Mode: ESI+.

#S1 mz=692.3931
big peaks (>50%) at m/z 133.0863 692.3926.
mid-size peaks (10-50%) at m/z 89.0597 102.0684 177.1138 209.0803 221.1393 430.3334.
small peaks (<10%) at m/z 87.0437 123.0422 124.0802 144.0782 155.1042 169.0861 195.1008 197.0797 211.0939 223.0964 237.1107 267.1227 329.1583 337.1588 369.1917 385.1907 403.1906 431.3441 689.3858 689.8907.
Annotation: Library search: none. No formula scored well. Low-mass fragments fit 169.0861 C9H13O3+, 133.0863 C6H13O3+, 89.0597 C4H9O2+, 87.0437 C4H7O2+. Eluted at 4.8 min.

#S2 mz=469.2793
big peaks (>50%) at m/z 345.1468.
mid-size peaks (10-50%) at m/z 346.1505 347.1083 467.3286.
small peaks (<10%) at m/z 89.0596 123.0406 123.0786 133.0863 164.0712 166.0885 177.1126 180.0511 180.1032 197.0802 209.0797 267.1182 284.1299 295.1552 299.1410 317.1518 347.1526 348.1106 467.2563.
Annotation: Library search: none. No formula scored well. Low-mass fragments fit 133.0863 C6H13O3+, 89.0596 C4H9O2+. Eluted at 4.8 min.

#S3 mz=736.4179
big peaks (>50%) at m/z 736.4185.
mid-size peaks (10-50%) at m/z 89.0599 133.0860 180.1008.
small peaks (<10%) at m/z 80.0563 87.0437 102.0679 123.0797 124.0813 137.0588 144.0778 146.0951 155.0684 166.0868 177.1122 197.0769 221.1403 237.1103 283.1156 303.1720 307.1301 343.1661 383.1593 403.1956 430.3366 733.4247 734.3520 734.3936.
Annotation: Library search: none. No formula scored well. Low-mass fragments fit 166.0868 C9H12NO2+, 133.0860 C6H13O3+, 89.0599 C4H9O2+, 87.0437 C4H7O2+. Eluted at 4.8 min.

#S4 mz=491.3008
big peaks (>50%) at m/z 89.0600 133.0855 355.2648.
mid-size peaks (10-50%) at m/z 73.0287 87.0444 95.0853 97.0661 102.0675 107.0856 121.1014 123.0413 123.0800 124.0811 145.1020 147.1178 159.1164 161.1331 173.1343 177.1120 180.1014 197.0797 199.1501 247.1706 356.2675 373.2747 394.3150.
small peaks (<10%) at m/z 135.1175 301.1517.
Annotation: Tentative composition C28H43O7+. Eluted at 4.8 min.
Ranked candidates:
- CA Succinoyl AP1 5, CC(CCC(=O)O)C1CCC2C3C(O)CC4CC(OC(=O)CCC(=O)O)CCC4(C)C3CC(O)C12C as [M+H-H2O]+ (0.15)
- CC(CCC(=O)O)C1CCC2C3C(=O)CC4CC(OC(=O)CCC(=O)O)CCC4(C)C3CCC12C as [M+H]+ (0.09)
- CC(CCC(=O)O)C1CCC2C3C(OC(=O)CCC(=O)O)CC4CC(=O)CCC4(C)C3CCC12C as [M+H]+ (0.06)
- none of these (0.70)

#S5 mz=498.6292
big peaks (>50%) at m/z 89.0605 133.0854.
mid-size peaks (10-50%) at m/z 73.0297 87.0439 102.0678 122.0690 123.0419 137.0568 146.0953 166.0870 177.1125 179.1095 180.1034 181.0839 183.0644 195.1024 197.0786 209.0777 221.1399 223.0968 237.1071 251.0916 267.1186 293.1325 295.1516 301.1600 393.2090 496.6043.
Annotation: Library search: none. No formula scored well. Low-mass fragments fit 87.0439 C4H7O2+. Eluted at 4.8 min.

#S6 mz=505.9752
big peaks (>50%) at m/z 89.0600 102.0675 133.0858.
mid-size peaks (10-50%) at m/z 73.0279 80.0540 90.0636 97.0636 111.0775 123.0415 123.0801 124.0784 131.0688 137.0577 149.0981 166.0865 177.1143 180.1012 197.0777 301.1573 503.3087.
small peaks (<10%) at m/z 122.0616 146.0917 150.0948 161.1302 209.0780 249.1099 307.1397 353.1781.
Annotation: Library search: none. No formula scored well. Low-mass fragments fit 166.0865 C9H12NO2+, 146.0917 C5H12N3O2+, 133.0858 C6H13O3+, 89.0600 C4H9O2+, 73.0279 C3H5O2+. Eluted at 4.9 min.

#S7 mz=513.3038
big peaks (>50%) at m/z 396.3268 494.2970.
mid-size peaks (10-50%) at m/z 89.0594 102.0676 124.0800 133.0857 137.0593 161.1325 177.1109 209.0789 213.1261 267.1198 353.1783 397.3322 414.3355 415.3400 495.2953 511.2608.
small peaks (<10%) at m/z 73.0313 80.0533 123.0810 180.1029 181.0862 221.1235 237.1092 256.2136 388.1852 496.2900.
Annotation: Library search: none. No formula scored well. Low-mass fragments fit 161.1325 C12H17+, 133.0857 C6H13O3+, 89.0594 C4H9O2+. Eluted at 4.9 min.

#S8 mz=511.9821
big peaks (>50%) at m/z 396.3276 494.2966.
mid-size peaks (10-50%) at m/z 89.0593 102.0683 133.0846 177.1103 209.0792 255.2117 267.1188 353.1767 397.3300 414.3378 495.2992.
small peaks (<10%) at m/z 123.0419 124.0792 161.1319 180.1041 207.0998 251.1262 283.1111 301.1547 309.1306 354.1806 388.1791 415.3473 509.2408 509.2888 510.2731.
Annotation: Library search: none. No formula scored well. Low-mass fragments fit 161.1319 C12H17+, 89.0593 C4H9O2+. Eluted at 4.9 min.

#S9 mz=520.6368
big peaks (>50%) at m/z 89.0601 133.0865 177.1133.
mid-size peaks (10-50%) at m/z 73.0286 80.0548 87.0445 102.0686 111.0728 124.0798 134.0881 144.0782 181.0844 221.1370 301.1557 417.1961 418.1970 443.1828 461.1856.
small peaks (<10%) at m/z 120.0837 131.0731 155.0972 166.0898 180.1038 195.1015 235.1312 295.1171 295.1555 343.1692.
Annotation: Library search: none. No formula scored well. Low-mass fragments fit 133.0865 C6H13O3+, 89.0601 C4H9O2+, 87.0445 C4H7O2+, 73.0286 C3H5O2+. Eluted at 4.9 min.

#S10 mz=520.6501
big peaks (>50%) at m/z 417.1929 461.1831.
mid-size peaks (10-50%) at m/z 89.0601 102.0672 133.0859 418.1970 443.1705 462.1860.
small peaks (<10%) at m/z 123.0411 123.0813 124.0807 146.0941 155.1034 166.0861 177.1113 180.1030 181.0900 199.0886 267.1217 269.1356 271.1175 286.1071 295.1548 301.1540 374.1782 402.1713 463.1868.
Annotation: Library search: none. No formula scored well. Low-mass fragments fit 133.0859 C6H13O3+, 89.0601 C4H9O2+. Eluted at 4.9 min.

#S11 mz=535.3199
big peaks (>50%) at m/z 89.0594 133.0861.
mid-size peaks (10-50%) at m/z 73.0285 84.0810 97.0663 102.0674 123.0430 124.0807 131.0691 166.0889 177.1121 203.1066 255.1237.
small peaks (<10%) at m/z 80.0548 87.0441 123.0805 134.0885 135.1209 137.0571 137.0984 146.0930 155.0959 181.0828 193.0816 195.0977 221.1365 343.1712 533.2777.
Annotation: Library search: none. No formula scored well. Low-mass fragments fit 133.0861 C6H13O3+, 89.0594 C4H9O2+, 87.0441 C4H7O2+, 84.0810 C5H10N+, 73.0285 C3H5O2+. Eluted at 4.9 min.

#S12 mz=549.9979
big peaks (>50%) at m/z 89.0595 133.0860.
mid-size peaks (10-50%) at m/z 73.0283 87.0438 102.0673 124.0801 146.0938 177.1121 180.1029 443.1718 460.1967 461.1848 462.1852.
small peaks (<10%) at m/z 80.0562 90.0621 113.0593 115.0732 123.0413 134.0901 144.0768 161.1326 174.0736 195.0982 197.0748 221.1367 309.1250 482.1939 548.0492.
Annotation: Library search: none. No formula scored well. Low-mass fragments fit 161.1326 C12H17+, 133.0860 C6H13O3+, 89.0595 C4H9O2+, 87.0438 C4H7O2+, 73.0283 C3H5O2+. Eluted at 4.9 min.

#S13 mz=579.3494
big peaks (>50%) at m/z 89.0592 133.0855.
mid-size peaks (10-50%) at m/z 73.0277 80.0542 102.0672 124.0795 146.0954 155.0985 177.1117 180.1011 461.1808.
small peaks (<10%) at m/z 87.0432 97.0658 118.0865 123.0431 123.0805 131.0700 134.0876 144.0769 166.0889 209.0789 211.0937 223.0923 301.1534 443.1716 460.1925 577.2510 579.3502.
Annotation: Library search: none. No formula scored well. Low-mass fragments fit 144.0769 C5H10N3O2+, 131.0700 C6H11O3+, 118.0865 C5H12NO2+, 89.0592 C4H9O2+, 73.0277 C3H5O2+. Eluted at 5.0 min.

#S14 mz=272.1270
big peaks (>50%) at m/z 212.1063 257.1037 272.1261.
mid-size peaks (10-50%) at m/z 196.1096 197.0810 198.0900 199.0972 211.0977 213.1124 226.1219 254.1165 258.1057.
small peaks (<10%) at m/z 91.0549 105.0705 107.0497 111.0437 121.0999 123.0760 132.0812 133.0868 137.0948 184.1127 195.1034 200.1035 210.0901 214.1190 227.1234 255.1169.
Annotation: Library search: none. No formula scored well. Precursor loses H2O to 254.1165, CH2O2 to 226.1219, C2H4O2 to 212.1063. Low-mass fragments fit 132.0812 C9H10N+, 111.0437 C6H7O2+. Eluted at 5.0 min.

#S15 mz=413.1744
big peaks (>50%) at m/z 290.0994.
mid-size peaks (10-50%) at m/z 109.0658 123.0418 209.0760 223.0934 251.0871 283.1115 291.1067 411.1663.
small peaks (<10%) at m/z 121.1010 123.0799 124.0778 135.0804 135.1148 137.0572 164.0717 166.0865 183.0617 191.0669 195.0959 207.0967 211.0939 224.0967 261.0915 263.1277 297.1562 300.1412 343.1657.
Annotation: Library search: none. No formula scored well. Low-mass fragments fit 166.0865 C9H12NO2+, 135.0804 C9H11O+, 121.1010 C9H13+. Eluted at 5.0 min.

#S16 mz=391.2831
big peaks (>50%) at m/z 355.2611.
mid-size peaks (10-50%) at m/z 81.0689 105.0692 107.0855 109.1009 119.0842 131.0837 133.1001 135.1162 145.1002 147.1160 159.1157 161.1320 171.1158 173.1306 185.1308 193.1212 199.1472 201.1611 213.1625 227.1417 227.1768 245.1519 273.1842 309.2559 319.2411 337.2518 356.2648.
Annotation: Ion formula C24H39O4+; adduct and structure open. This scan alone may not settle the call. Eluted at 5.2 min.

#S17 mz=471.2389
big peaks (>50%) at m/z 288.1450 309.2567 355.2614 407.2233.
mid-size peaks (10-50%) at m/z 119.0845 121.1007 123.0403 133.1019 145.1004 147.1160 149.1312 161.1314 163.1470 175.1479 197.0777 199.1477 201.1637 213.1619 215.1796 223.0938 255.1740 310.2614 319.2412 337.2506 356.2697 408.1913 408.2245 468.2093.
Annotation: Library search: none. No formula scored well. Precursor loses CH2O2 + H2O to 407.2233. Low-mass fragments fit 145.1004 C11H13+, 121.1007 C9H13+. Eluted at 5.2 min.

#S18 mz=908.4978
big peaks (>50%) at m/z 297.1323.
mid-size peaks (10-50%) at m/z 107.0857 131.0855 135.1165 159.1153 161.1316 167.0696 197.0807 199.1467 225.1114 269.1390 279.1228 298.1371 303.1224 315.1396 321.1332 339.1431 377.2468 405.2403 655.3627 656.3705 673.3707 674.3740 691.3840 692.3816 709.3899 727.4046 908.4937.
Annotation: Ion C47H74NO16+, likely [M+H]+ of C47H73NO16; structure open. Eluted at 5.2 min.
Ranked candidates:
- Nystatin, CC1C=CC=CCCC=CC=CC=CC=CC(OC2OC(C)C(O)C(N)C2O)CC2OC(O)(CC(O)C(O)CCC(O)CC(O)CC(O)CC(=O)OC(C)C(C)C1O)CC(O)C2C(=O)O as [M+H-H2O]+ (0.14)
- CC1C=CC=CC=CC=CC=CC=CC=CC(OC2OC(C)C(O)C(N)C2O)CC2OC(O)(CC(O)CC(O)C(O)CCC(O)CC(O)CC(=O)OC(C)C(C)C1)CC(O)C2C(=O)O as [M+H]+ (0.12)
- CC1C=CC=CCCC=CC=CC=CC=CC(OC2OC(C)C(O)C(N)C2O)CC2OC(O)(CC(O)CC(O)C=CCC(O)CC(O)CC(=O)OC(C)C(C)C1O)CC(O)C2C(=O)O as [M+H]+ (0.06)
- CC1C=CC=CC=CC=CC=CC=CC=CC(OC2OC(C)C(O)C(N)C2O)CC2OC(O)(CCC2C(=O)O)CC(O)CC(O)C(O)CCC(O)CC(O)CC(=O)OC(C)C(C)C1O as [M+H]+ (0.05)
- CC1C=CC=CC=CC=CC=CC=CC=CC(OC2OC(C)C(O)C(N)C2O)CC2OC(O)(CC(O)CC(O)C(O)CCC(O)CC(O)CC(=O)OC(C)C(C)C1O)CC(O)C2C=O as [M+H]+ (0.03)
- none of these (0.60)

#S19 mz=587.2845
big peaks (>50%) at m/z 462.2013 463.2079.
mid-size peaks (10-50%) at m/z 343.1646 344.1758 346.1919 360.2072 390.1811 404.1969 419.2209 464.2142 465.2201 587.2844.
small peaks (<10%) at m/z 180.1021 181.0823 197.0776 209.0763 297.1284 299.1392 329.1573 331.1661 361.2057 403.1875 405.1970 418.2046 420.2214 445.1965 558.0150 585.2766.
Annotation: Main product ions: 462.2013 C26H28N3O5+, 419.2209 C27H31O4+, 404.1969 C24H26N3O3+, 390.1811 C23H24N3O3+, 360.2072 C23H26N3O+, 344.1758 C22H22N3O+. Ion C33H39N4O6+, likely [M+H]+ of C33H38N4O6; structure open. Likely class: Tetrapyrroles and derivatives. Eluted at 5.3 min.
Ranked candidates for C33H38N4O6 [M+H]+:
- C=CC1=C(C)C(=O)NC1=CC1=NC(=Cc2[nH]c(CC3NC(=O)C(CC)=C3C)c(C)c2CCC(=O)O)C(CCC(=O)O)=C1C (in silico) (0.12)
- none of these (0.88)

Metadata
Species named by the depositors: Homo sapiens
Instrument: maXis
Run details: extract: ethanol; method: C18 RP-UHPLC, positive polarity, Bruker maXis Impact
Data set: CIAO C18-LC-MS/MS Positive Polarity
